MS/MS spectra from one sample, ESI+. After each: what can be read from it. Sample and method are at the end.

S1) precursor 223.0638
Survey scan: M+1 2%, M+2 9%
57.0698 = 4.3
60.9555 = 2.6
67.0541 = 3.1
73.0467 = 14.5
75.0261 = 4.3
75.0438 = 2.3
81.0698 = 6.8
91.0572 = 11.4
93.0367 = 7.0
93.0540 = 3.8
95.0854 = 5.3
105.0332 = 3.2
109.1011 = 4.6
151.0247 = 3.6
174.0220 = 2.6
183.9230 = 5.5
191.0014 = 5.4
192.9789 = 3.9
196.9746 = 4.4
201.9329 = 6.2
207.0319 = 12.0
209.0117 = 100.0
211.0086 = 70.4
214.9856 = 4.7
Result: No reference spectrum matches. Formula: undetermined. By mass alone: 95.0854 C7H11+, 81.0698 C6H9+. Retention 17 s. Energy setting: 35.

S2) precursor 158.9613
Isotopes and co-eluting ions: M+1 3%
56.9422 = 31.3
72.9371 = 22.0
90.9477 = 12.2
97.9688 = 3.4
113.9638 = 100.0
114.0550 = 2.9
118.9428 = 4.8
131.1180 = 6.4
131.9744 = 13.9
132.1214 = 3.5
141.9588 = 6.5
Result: Reads as inorganic or metal-containing ion. Retention 17 s. Energy setting: 35.

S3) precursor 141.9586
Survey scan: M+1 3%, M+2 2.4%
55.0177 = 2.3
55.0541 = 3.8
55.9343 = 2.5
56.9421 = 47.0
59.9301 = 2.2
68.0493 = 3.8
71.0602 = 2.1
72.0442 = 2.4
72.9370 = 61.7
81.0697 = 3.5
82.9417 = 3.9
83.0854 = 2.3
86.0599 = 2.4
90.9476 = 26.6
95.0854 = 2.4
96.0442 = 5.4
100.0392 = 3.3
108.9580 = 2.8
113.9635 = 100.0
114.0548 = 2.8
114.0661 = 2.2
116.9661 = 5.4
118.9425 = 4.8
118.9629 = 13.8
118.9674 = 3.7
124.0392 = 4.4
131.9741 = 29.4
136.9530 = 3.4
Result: Probably not a sample metabolite as such: iron adduct ion, FeC3H4NO2+. Retention 17 s. Energy setting: 35.

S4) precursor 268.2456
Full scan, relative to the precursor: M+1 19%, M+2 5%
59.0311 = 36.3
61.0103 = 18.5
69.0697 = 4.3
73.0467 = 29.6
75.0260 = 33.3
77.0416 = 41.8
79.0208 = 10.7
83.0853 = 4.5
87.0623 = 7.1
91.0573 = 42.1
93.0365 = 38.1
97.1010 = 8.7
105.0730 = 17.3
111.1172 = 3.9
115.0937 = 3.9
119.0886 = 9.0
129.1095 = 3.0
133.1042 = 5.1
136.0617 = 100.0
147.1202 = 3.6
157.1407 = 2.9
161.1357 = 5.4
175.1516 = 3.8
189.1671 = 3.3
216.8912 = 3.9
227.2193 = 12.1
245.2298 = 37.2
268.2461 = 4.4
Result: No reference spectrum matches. Formula: undetermined. Retention 17 s. Energy setting: 35.

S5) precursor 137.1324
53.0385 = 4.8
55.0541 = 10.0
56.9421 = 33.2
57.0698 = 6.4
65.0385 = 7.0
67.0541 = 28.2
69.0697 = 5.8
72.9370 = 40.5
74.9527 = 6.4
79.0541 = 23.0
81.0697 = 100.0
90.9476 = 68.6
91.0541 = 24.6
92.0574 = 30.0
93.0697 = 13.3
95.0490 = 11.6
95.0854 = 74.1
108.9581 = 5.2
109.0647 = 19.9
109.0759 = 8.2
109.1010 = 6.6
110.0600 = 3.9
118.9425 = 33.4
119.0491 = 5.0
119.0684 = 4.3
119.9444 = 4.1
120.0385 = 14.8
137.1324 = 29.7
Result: Composition C10H17+; not identified further. The spectrum may be mixed. Retention 17 s. Energy setting: 35.

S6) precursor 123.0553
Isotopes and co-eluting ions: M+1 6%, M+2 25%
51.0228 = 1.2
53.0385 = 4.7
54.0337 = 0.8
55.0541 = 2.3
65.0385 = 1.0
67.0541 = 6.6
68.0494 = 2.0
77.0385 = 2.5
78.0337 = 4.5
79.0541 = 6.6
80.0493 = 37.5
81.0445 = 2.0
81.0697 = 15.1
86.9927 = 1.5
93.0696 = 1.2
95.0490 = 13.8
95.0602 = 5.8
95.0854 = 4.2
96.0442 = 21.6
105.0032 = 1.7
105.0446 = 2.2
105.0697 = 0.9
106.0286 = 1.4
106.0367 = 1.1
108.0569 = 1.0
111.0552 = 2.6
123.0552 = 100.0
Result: [M+H]+ of C6H6N2O; probably Nicotinamide, NC(=O)c1cccnc1 or a near isomer. Class: Pyridines and derivatives. Retention 18 s. Energy setting: 35.
Chance of each structure for C6H6N2O [M+H]+: 0.45 Nicotinamide, NC(=O)c1cccnc1; 0.55 other
Assigned peaks: 53.0385: C4H5+ (C2H2N2O lost); 55.0541: C4H7+ (C2N2O lost); 67.0541: C5H7+ (CN2O lost); 68.0494: C4H6N+ (C2HNO lost); 78.0337: C5H4N+ (CH3NO lost); 80.0493: C5H6N+ (HNCO lost); 81.0445: C4H5N2+ (C2H2O lost); 95.0602: C5H7N2+ (CO lost); 96.0442: C5H6NO+ (HCN lost); 105.0446: C6H5N2+ (H2O lost); 123.0552: precursor

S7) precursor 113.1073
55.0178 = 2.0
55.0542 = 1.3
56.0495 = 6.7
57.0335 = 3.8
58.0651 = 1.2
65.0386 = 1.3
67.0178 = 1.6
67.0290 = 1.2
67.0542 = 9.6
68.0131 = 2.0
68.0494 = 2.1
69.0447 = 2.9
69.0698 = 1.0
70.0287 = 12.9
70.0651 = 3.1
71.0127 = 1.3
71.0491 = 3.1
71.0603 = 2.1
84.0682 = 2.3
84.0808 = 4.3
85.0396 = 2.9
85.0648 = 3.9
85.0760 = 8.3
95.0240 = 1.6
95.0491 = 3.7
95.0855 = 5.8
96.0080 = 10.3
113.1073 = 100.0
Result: C6H13N2+; most likely C6H12N2 as [M+H]+. No structure assigned. The spectrum may be mixed. Retention 18 s. Energy setting: 35.

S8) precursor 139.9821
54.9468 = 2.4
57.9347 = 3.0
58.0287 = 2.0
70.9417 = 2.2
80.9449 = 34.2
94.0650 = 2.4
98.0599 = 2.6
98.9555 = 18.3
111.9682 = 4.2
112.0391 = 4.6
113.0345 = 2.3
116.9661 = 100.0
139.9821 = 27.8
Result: Reads as inorganic or metal-containing ion. Retention 18 s. Energy setting: 35.

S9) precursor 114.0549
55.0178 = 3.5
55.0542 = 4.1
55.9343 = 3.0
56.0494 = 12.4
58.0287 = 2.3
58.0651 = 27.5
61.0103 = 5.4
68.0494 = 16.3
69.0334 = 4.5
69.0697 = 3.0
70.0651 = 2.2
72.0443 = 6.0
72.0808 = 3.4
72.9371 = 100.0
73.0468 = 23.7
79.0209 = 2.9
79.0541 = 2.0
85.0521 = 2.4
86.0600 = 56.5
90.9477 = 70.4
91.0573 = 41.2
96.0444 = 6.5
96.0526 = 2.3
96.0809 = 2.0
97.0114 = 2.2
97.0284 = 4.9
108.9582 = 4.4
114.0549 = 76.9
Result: Composition C5H8NO2+; not identified further. This scan alone may not settle the call. The spectrum may be mixed. Retention 19 s. Energy setting: 35.

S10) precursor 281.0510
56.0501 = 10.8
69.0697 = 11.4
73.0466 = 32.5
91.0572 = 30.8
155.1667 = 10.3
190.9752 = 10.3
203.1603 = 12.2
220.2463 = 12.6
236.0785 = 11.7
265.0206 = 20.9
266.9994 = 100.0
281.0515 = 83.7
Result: Reads as siloxane background ion. Retention 19 s. Energy setting: 35.

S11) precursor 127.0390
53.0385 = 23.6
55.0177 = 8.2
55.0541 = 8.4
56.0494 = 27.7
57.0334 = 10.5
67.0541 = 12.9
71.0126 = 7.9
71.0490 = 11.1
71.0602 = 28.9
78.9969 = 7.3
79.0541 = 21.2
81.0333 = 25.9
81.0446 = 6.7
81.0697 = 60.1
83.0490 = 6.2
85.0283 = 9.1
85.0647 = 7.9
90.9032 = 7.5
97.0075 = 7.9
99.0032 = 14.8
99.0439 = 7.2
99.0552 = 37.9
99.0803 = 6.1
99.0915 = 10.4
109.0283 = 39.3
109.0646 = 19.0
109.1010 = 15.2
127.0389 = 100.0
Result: Composition C6H7O3+; not identified further. The spectrum may be mixed. Retention 19 s. Energy setting: 35.

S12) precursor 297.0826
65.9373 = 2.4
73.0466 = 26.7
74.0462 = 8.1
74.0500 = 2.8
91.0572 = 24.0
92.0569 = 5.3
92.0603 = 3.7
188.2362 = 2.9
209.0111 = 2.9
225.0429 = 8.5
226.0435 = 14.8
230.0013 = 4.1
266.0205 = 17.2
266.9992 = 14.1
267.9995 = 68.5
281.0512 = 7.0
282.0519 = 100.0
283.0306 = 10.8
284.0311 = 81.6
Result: Reads as metal adduct ion. Retention 19 s. Energy setting: 35.

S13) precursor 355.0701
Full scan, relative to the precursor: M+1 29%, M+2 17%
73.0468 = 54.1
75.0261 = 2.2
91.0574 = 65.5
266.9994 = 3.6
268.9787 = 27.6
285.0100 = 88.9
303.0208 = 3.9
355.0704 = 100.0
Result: Reads as siloxane background ion. Retention 19 s. Energy setting: 35.

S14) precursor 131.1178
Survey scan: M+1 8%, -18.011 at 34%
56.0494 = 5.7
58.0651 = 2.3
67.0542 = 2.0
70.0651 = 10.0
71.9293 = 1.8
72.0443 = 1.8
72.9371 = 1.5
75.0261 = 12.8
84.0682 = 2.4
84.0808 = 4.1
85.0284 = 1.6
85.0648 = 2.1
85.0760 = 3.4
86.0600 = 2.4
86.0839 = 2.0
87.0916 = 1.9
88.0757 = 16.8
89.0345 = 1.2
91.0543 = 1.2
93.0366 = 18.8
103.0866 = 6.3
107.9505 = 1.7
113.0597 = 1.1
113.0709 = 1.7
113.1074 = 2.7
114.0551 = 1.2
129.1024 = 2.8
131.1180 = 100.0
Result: Composition C6H15N2O+; not identified further. Class: Diazinanes. May be an in-source fragment. Retention 19 s. Energy setting: 35.
Assigned peaks: 56.0494: C3H6N+ (C3H9NO lost); 58.0651: C3H8N+ (C3H7NO lost); 67.0542: C5H7+ (CH8N2O lost); 70.0651: C4H8N+ (C2H7NO lost); 72.0443: C3H6NO+ (C3H9N lost); 84.0808: C5H10N+ (CH5NO lost); 85.0648: C5H9O+ (CH6N2 lost); 85.0760: C4H9N2+ (C2H6O lost); 86.0600: C4H8NO+ (C2H7N lost); 87.0916: C4H11N2+ (C2H4O lost); 88.0757: C4H10NO+ (C2H5N lost); 103.0866: C4H11N2O+ (C2H4 lost); 113.1074: C6H13N2+ (H2O lost); 131.1180: precursor

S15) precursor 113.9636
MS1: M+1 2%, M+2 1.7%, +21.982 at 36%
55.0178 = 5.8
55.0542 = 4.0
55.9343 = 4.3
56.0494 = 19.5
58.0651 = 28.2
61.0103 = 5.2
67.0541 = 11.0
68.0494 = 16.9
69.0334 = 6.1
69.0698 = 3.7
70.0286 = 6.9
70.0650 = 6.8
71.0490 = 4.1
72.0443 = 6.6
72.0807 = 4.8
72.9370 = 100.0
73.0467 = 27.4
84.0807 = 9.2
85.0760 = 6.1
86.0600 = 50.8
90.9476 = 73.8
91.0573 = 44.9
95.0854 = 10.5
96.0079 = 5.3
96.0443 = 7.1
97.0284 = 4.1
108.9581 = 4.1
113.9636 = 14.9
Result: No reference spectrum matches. Formula: undetermined. Retention 19 s. Energy setting: 35.

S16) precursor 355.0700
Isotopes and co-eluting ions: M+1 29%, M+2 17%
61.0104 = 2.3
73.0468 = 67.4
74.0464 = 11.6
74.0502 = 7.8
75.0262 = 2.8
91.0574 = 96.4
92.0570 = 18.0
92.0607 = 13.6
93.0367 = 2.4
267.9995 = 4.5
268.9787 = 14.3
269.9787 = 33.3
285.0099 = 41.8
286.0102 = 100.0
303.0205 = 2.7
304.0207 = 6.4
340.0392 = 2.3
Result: Reads as siloxane background ion. This scan alone may not settle the call. Retention 20 s. Energy setting: 35.

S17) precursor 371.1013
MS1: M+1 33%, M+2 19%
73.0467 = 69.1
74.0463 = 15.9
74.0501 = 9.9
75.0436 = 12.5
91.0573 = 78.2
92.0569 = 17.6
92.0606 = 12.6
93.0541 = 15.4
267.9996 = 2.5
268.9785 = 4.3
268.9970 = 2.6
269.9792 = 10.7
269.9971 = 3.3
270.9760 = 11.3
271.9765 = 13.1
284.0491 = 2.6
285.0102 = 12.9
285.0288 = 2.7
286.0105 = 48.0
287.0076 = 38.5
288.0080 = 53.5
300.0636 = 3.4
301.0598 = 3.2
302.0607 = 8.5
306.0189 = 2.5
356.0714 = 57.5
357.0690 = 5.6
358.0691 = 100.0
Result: Reads as metal adduct ion. Retention 20 s. Energy setting: 35.

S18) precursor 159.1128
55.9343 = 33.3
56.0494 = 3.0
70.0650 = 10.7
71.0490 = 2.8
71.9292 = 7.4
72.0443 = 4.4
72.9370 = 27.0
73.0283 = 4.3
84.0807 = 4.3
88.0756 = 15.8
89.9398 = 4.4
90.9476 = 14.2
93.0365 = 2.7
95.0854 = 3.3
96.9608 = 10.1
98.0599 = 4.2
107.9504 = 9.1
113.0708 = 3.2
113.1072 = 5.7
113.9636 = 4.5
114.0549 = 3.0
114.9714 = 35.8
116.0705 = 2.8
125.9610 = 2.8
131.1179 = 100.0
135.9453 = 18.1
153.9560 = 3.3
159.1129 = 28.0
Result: [M+H]+ of C7H14N2O2; a weak lead is 4-(2-hydroxyethyl)piperazine-1-carbaldehyde, O=CN1CCN(CCO)CC1 or something close to it. The spectrum may be mixed. Retention 20 s. Energy setting: 35.

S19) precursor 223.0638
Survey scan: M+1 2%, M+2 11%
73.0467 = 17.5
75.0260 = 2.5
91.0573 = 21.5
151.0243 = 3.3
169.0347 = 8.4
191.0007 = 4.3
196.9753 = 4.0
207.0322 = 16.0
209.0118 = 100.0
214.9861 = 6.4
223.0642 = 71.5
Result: Reads as metal adduct ion. Retention 20 s. Energy setting: 35.

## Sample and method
Organism: Homo sapiens
Instrument: Thermo Orbitrap Fusion Lumos Tribrid
Study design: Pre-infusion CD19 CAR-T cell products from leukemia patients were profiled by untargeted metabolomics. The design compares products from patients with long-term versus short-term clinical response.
Clinical group: leukemia
Method: reversed-phase positive mode
Material: pre-infusion CD19 CAR-T cells
This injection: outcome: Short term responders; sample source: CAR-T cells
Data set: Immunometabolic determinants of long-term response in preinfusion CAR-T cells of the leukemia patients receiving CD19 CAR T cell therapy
